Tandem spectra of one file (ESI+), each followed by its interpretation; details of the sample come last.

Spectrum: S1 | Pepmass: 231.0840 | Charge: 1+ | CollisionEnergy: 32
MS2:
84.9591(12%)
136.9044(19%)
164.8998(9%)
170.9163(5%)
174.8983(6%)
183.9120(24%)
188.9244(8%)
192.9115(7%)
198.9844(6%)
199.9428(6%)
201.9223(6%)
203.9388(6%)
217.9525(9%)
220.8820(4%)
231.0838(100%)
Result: Likely inorganic or metal-containing ion. RT = 197 s

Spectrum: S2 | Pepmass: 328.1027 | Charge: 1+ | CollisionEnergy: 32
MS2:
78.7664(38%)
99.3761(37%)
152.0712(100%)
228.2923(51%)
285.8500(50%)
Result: Best ion formula, uncertain: C14H18NO8+. This scan alone may not settle the call. Some main peaks are unassigned, so the spectrum may be mixed. RT = 195 s

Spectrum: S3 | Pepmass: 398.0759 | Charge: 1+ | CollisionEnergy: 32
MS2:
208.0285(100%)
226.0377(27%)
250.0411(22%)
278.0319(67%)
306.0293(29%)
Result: Ranked ion formulas (unconfirmed): C17H21ClN3O2S2+ 0.11. RT = 193 s

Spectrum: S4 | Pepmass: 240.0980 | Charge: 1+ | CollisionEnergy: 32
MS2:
66.0421(7%)
72.9472(8%)
133.0399(9%) "C7H5N2O+"
164.8985(7%)
176.0825(78%) "C9H10N3O+"
181.9174(39%)
194.9273(9%)
199.9299(15%)
204.0762(11%) "C10H10N3O2+"
210.0890(26%)
222.0874(100%) "C10H12N3O3+"
225.9420(7%)
226.0496(18%)
227.0218(9%)
229.0003(11%)
230.9833(10%)
Result: Best ion formula, uncertain: C10H14N3O4+. RT = 194 s

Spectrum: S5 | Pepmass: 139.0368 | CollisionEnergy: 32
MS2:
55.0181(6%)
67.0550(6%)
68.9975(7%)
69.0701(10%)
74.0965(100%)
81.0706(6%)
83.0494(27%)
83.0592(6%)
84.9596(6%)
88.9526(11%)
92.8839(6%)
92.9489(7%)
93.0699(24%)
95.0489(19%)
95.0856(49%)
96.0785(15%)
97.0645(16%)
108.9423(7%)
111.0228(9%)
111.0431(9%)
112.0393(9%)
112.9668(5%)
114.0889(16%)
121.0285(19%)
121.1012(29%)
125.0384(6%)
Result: Fragments with one fitting formula: 95.0489 C6H7O+, 83.0494 C5H7O+, 55.0181 C3H3O+. The spectrum may be mixed. RT = 198 s

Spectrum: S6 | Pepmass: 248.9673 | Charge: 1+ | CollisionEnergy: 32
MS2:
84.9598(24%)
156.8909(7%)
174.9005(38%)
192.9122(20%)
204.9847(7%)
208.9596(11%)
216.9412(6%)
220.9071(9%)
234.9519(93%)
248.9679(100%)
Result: Likely inorganic or metal-containing ion. The spectrum may be mixed. RT = 196 s

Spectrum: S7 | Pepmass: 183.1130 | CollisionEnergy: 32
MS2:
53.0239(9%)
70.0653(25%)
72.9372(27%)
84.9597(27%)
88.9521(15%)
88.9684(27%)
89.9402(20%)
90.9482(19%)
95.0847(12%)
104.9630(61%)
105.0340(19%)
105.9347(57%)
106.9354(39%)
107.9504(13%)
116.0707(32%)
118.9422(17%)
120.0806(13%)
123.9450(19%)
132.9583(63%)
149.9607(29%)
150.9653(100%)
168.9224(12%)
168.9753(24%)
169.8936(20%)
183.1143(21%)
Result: Best ion formula, uncertain: C9H15N2O2+. The call may need more than this one scan. Some main peaks are unassigned, so the spectrum may be mixed. The spectrum may be mixed. RT = 193 s

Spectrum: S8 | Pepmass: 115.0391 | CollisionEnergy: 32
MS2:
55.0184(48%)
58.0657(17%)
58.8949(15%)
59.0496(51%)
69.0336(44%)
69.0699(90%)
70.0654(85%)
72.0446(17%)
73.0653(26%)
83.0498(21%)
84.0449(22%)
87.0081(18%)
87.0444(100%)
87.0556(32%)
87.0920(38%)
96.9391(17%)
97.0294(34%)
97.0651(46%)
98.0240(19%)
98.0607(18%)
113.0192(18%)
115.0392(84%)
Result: Mass differences fit H2O to 97.0294, CO to 87.0444, CH2O2 to 69.0336, C2H4O2 to 55.0184. Fragments with one fitting formula: 87.0444 C4H7O2+, 87.0081 C3H3O3+, 83.0498 C5H7O+, 69.0336 C4H5O+, 59.0496 C3H7O+, 55.0184 C3H3O+. The spectrum may be mixed. RT = 196 s

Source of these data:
Organism or sample type: Homo sapiens
Instrument: Thermo Q Exactive HF-X Orbitrap
Preparation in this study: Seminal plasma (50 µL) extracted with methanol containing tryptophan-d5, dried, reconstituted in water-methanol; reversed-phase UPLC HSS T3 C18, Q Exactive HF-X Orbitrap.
Material: NIST SRM 1950 blood plasma
Run type: standard
Sample: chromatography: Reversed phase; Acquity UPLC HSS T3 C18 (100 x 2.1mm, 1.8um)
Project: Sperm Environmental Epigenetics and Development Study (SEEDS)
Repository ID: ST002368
